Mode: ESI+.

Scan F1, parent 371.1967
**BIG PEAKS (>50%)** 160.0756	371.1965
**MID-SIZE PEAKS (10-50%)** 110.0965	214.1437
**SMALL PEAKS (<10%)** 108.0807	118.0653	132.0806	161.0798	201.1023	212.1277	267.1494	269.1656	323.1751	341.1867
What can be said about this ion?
Ion C21H27N2O4+, likely [M+H]+ of C21H26N2O4; structure open. Estimated probability 0.87. Observed at 394 s.
Annotated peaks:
  108.0807 C7H10N+
  110.0965 C7H12N+
  132.0806 C9H10N+
  160.0756 C10H10NO+
  201.1023 C12H13N2O+ (C9H14O3 lost)
  212.1277 C11H18NO3+ (C10H9NO lost)
  214.1437 C11H20NO3+ (C10H7NO lost)
  267.1494 C17H19N2O+ (C4H8O3 lost)
  269.1656 C17H21N2O+ (C4H6O3 lost)
  323.1751 C20H23N2O2+ (CH4O2 lost)
  341.1867 C20H25N2O3+ (CH2O lost)
  371.1965 C21H27N2O4+ precursor

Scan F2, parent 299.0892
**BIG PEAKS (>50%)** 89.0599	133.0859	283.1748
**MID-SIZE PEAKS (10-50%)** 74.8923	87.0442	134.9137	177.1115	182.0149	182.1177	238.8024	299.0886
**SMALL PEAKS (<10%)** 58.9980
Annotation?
By mass alone: 89.0599 C4H9O2+, 87.0442 C4H7O2+. Observed at 395 s.

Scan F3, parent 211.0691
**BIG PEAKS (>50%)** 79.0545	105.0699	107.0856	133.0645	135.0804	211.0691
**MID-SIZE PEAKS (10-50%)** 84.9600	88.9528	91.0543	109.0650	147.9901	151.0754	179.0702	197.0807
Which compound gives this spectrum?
No annotation. Observed at 395 s.

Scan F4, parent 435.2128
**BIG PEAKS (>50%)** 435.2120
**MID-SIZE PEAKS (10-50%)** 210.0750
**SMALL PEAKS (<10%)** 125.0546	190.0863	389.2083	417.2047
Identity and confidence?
Tentative composition C23H27N6O3+. Estimated probability 0.54. Observed at 401 s.
Annotated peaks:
  190.0863 C11H12NO2+
  210.0750 C8H10N4O3+•
  389.2083 C22H25N6O+ (CH2O2 lost)
  417.2047 C23H25N6O2+ (H2O lost)
  435.2120 C23H27N6O3+ precursor

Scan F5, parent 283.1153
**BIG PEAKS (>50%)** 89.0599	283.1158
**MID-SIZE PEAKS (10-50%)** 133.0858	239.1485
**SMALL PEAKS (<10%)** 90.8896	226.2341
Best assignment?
Tentative composition C12H20NaO6+. Estimated probability 0.85. Observed at 402 s.
Annotated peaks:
  89.0599 C4H9O2+ (C8H11NaO4 lost)
  133.0858 C6H13O3+ (C6H7NaO3 lost)
  283.1158 C12H20NaO6+ precursor

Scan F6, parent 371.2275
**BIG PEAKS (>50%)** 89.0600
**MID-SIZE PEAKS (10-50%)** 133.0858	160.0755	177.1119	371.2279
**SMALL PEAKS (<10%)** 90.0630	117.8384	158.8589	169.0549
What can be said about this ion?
Likely Octaethylene glycol, OCCOCCOCCOCCOCCOCCOCCOCCO (C16H34O9, [M+H]+). Likely class: Organooxygen compounds. Estimated probability 0.89. Observed at 403 s.
Candidates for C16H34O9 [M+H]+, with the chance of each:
  Octaethylene glycol, OCCOCCOCCOCCOCCOCCOCCOCCO (0.89)
  something else (0.11)
Annotated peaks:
  89.0600 C4H9O2+ from *CCOCCO
  133.0858 C6H13O3+ from *CCOCCOCCO
  177.1119 C8H17O4+ from *CCOCCOCCOCCO
  371.2279 C16H35O9+ precursor

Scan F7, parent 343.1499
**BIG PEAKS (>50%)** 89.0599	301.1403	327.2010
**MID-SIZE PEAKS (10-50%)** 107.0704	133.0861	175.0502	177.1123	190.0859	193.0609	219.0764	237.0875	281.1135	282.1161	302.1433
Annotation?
Mass differences fit C2H2O to 301.1403. By mass alone: 107.0704 C4H11O3+, 89.0599 C4H9O2+. Observed at 407 s.

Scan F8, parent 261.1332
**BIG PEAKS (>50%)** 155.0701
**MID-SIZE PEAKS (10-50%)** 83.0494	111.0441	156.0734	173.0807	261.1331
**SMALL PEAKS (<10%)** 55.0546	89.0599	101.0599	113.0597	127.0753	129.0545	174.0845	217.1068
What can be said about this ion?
Likely magnesium adduct ion: MgC12H19N3O2+. Estimated probability 0.65. Observed at 412 s.

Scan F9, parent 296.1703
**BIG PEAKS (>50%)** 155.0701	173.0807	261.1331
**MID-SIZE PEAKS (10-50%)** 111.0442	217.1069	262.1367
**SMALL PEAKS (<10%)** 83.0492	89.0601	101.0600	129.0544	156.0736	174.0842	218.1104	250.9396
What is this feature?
Composition C12H26NO7+; not identified further. Estimated probability 0.99. Observed at 414 s.
Annotated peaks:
  83.0492 C5H7O+
  89.0601 C4H9O2+
  101.0600 C5H9O2+ (C7H17NO5 lost)
  111.0442 C6H7O2+ (C6H19NO5 lost)
  129.0544 C6H9O3+ (C6H17NO4 lost)
  155.0701 C8H11O3+ (C4H15NO4 lost)
  217.1069 C10H17O5+ (C2H9NO2 lost)
  261.1331 C12H21O6+ (H2O + NH3 lost)

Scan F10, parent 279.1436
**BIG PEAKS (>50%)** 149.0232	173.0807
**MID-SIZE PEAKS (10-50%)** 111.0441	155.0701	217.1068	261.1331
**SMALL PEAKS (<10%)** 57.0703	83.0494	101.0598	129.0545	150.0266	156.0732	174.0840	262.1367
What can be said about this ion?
Tentatively O=C(CCCCC(=O)OCCOCCO)OCCO or a related isomer (C12H22O7, [M+H]+). Likely class: Fatty Acyls. Estimated probability 0.52. Observed at 414 s.
Candidates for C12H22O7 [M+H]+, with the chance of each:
  O=C(CCCCC(=O)OCCOCCO)OCCO (0.27)
  6-[2-[2-(2-hydroxyethoxy)ethoxy]ethoxy]-6-oxohexanoic acid, O=C(O)CCCCC(=O)OCCOCCOCCO (0.03)
  something else (0.70)
Annotated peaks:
  57.0703 C4H9+
  83.0494 C5H7O+ (C7H16O6 lost)
  101.0598 C5H9O2+ (C7H14O5 lost)
  111.0441 C6H7O2+ (C6H16O5 lost)
  129.0545 C6H9O3+ (C6H14O4 lost)
  149.0232 C8H5O3+ (C4H18O4 lost)
  173.0807 C8H13O4+ (C4H10O3 lost)
  217.1068 C10H17O5+ (C2H6O2 lost)
  261.1331 C12H21O6+ (H2O lost)

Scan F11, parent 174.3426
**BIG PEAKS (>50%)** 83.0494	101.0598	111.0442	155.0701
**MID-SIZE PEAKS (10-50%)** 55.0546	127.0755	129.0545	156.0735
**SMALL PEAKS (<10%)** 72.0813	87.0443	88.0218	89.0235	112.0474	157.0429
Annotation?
Unassigned. Observed at 416 s.

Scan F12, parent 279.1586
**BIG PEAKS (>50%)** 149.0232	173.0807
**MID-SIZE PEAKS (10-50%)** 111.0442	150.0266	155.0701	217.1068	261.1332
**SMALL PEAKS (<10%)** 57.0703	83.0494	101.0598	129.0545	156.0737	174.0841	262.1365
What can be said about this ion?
Tentatively Dibutyl phthalate, CCCCOC(=O)c1ccccc1C(=O)OCCCC or a related isomer (C16H22O4, [M+H]+). Likely class: Benzene and substituted derivatives. Estimated probability 0.51. Observed at 416 s.
Candidates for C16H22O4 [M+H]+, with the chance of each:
  Dibutyl phthalate, CCCCOC(=O)c1ccccc1C(=O)OCCCC (0.30)
  Octyl hydrogen phthalate, CCCCCCCCOC(=O)c1ccccc1C(=O)O (0.07)
  Butyl isobutyl phthalate, CCCCOC(=O)c1ccccc1C(=O)OCC(C)C (0.04)
  Diisobutyl phthalate, CC(C)COC(=O)c1ccccc1C(=O)OCC(C)C (0.03)
  something else (0.56)
Annotated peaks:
  57.0703 C4H9+
  83.0494 C5H7O+ (C11H16O3 lost)
  101.0598 C5H9O2+ (C11H14O2 lost)
  111.0442 C6H7O2+ (C10H16O2 lost)
  129.0545 C6H9O3+ (C10H14O lost)
  149.0232 C8H5O3+ (C8H18O lost)
  155.0701 C8H11O3+ (C8H12O lost)
  173.0807 C8H13O4+ (C8H10 lost)

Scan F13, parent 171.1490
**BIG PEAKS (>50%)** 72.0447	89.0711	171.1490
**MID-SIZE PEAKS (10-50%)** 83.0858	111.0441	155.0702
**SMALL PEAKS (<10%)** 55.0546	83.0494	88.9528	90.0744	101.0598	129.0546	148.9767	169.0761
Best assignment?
Tentatively 3-Cyclohexyl-1,1-dimethylurea, CN(C)C(=O)NC1CCCCC1 or a related isomer (C9H18N2O, [M+H]+). Estimated probability 0.54. Observed at 416 s.
Candidates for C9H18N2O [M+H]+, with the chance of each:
  3-Cyclohexyl-1,1-dimethylurea, CN(C)C(=O)NC1CCCCC1 (0.39)
  something else (0.61)
Annotated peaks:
  55.0546 C4H7+ (C5H12N2O lost)
  72.0447 C3H6NO+ (C6H13N lost)
  83.0494 C5H7O+ (C4H12N2 lost)
  83.0858 C6H11+ (C3H8N2O lost)
  89.0711 C3H9N2O+ (C6H10 lost)
  171.1490 C9H19N2O+ precursor

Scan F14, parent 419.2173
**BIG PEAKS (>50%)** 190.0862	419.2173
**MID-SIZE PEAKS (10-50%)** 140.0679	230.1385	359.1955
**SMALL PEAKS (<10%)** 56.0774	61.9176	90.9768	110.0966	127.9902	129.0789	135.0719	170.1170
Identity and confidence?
Mass differences fit C2H4O2 to 359.1955. By mass alone: 110.0966 C7H12N+. Observed at 417 s.

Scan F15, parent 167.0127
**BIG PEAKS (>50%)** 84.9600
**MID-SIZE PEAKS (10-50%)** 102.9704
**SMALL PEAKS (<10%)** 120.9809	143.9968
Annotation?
Reads as inorganic or metal-containing ion. Estimated probability 0.80. Observed at 419 s.

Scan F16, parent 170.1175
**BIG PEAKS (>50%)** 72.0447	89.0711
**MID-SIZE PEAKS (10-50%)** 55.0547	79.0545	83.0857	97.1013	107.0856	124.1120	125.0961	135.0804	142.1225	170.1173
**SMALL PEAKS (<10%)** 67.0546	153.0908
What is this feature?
Composition C9H16NO2+; not identified further. Estimated probability 1.00. Observed at 419 s.
Annotated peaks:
  55.0547 C4H7+ (C5H9NO2 lost)
  67.0546 C5H7+ (C4H9NO2 lost)
  72.0447 C3H6NO+ (C6H10O lost)
  79.0545 C6H7+ (C3H9NO2 lost)
  83.0857 C6H11+ (C3H5NO2 lost)
  97.1013 C7H13+ (C2H3NO2 lost)
  107.0856 C8H11+ (CH5NO2 lost)
  124.1120 C8H14N+ (CH2O2 lost)
  125.0961 C8H13O+ (CH3NO lost)
  135.0804 C9H11O+ (H2O + NH3 lost)
  142.1225 C8H16NO+ (CO lost)
  153.0908 C9H13O2+ (NH3 lost)
  170.1173 C9H16NO2+ precursor

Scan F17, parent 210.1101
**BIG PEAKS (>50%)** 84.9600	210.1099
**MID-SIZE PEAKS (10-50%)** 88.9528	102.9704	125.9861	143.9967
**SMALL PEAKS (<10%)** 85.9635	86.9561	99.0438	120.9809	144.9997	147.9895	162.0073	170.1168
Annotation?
Composition C9H17NNaO3+; not identified further. This ion alone may not settle the call. Some main peaks are unassigned, so the spectrum may be mixed. Observed at 420 s.

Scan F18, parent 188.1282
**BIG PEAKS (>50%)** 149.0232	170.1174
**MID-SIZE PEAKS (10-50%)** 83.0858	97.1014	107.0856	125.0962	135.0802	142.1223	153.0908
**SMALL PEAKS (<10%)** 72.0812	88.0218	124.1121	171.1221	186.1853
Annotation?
Ion C9H18NO3+, likely [M+H]+ of C9H17NO3; structure open. Estimated probability 0.91. Observed at 420 s.
Candidates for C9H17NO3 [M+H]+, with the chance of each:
  9-amino-9-oxononanoic acid, NC(=O)CCCCCCCC(=O)O (0.52)
  8-amino-7-oxononanoic acid, CC(N)C(=O)CCCCCC(=O)O (0.07)
  8-amino-2-methyl-8-oxooctanoic acid, CC(CCCCCC(N)=O)C(=O)O (0.05)
  something else (0.36)
Annotated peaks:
  72.0812 C4H10N+ (C5H8O3 lost)
  83.0858 C6H11+ (C3H7NO3 lost)
  97.1014 C7H13+ (C2H5NO3 lost)
  107.0856 C8H11+ (CH7NO3 lost)
  124.1121 C8H14N+ (CH2O2 + H2O lost)
  125.0962 C8H13O+ (CH5NO2 lost)
  135.0802 C9H11O+ (2 H2O + NH3 lost)
  142.1223 C8H16NO+ (CH2O2 lost)
  153.0908 C9H13O2+ (H2O + NH3 lost)
  170.1174 C9H16NO2+ (H2O lost)

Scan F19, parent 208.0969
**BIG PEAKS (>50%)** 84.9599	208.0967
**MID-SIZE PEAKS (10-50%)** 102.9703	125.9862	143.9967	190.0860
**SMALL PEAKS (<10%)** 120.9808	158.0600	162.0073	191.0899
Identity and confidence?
Tentative composition C11H14NO3+. This spectrum alone may not be enough to confirm it. Some main peaks are unassigned, so the spectrum may be mixed. Observed at 426 s.

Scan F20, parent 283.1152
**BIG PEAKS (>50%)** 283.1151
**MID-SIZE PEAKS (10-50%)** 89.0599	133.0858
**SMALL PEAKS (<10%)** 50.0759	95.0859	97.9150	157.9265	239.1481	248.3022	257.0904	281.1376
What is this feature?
By mass alone: 95.0859 C7H11+, 89.0599 C4H9O2+. Observed at 427 s.

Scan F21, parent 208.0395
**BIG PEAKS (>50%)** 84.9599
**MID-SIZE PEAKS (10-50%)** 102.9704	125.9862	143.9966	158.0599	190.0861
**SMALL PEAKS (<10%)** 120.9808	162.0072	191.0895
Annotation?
Likely calcium adduct ion: CaC7H10N3O2+. Estimated probability 0.80. Observed at 427 s.

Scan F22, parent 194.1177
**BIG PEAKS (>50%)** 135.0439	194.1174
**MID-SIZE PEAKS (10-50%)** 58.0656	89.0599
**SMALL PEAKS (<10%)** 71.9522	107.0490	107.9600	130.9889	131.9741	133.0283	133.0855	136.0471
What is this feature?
Tentative composition C11H16NO2+. This spectrum alone may not be enough to confirm it. Estimated probability 0.82. Observed at 430 s.
Candidates, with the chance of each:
  (4-carboxyphenyl)methyl-trimethylazanium, C[N+](C)(C)Cc1ccc(C(=O)O)cc1 as [M]+ (0.18)
  (3-carboxyphenyl)methyl-trimethylazanium, C[N+](C)(C)Cc1cccc(C(=O)O)c1 as [M]+ (0.13)
  1,3-Benzodioxolylbutanamine, CCC(N)Cc1ccc2c(c1)OCO2 as [M+H]+ (0.04)
  something else (0.65)
Annotated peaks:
  58.0656 C3H8N+ (C8H8O2 lost)
  107.0490 C7H7O+ (C4H9NO lost)
  135.0439 C8H7O2+ (C3H9N lost)
  194.1174 C11H16NO2+ precursor

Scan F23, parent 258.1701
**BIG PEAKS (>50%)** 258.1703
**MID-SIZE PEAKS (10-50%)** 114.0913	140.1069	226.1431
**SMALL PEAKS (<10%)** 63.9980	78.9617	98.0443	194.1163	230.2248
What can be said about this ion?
Tentative composition C13H24NO4+. Estimated probability 0.61. Observed at 432 s.
Annotated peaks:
  114.0913 C6H12NO+ (C7H12O3 lost)
  140.1069 C8H14NO+ (C5H10O3 lost)
  226.1431 C12H20NO3+ (CH4O lost)
  258.1703 C13H24NO4+ precursor

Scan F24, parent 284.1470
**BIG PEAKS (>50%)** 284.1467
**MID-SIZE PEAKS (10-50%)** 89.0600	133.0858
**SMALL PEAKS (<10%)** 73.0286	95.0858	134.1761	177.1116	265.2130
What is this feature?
By mass alone: 95.0858 C7H11+, 89.0600 C4H9O2+, 73.0286 C3H5O2+. Ranked ion formulas (unconfirmed): C12H23NNaO5+ (score 0.11, explains 80%). Observed at 438 s.

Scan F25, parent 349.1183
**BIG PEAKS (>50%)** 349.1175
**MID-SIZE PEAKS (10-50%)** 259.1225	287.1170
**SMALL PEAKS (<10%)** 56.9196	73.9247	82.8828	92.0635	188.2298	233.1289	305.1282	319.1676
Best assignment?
Tentative composition C20H17N2O4+. Estimated probability 0.65. Observed at 441 s.
Candidates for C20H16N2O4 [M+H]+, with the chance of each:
  CCC1(O)C(=O)OCc2c1cc1n(c2=O)-c2cc3ccccc3nc2C1 (0.23)
  5,6-bis(4-methylphenyl)pyrazine-2,3-dicarboxylic acid, Cc1ccc(-c2nc(C(=O)O)c(C(=O)O)nc2-c2ccc(C)cc2)cc1 (0.09)
  something else (0.68)
Annotated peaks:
  259.1225 C18H15N2+ (C2H2O4 lost)
  287.1170 C19H15N2O+ (CH2O3 lost)
  305.1282 C19H17N2O2+ (CO2 lost)
  349.1175 C20H17N2O4+ precursor

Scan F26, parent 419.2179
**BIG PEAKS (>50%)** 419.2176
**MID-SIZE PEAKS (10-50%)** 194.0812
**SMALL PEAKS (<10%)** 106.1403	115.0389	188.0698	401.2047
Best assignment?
Ion C22H31N2O6+, likely [M+H]+ of C22H30N2O6; structure open. Estimated probability 0.85. Observed at 444 s.
Annotated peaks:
  115.0389 C5H7O3+
  188.0698 C11H10NO2+
  194.0812 C10H12NO3+
  419.2176 C22H31N2O6+ precursor

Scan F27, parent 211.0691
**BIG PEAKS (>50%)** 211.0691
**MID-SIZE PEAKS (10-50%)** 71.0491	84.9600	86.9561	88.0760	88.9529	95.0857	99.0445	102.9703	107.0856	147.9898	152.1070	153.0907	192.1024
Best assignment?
By mass alone: 99.0445 C5H7O2+, 88.0760 C4H10NO+. Observed at 454 s.

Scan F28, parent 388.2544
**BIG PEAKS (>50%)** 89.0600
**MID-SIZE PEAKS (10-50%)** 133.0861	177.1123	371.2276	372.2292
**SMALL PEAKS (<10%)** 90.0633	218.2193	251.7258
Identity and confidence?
Likely Octaethylene glycol, OCCOCCOCCOCCOCCOCCOCCOCCO (C16H34O9, [M+NH4]+). Likely class: Organooxygen compounds. Estimated probability 0.90. Observed at 459 s.
Candidates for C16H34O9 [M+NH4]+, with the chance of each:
  Octaethylene glycol, OCCOCCOCCOCCOCCOCCOCCOCCO (0.90)
  something else (0.10)
Annotated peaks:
  89.0600 C4H9O2+ from *CCOCCO
  133.0861 C6H13O3+ from *CCOCCOCCO
  177.1123 C8H17O4+ from *CCOCCOCCOCCO
  371.2276 C16H35O9+ (NH3 lost)

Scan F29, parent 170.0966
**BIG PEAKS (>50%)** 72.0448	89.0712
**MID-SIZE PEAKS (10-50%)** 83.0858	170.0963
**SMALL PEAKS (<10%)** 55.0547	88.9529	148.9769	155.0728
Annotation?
Composition C12H12N+; not identified further. Some main peaks are unassigned, so the spectrum may be mixed. Observed at 460 s.

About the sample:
Organism or sample type: Mitragyna speciosa
Instrument: Q Exactive Plus
Strain: red vein
Method: positive mode, Q Exactive Plus
Material: leaf
Title: Mitragyna speciosa alkaloid fraction from MeOH crude extract
Tags: Natural Product
Accession: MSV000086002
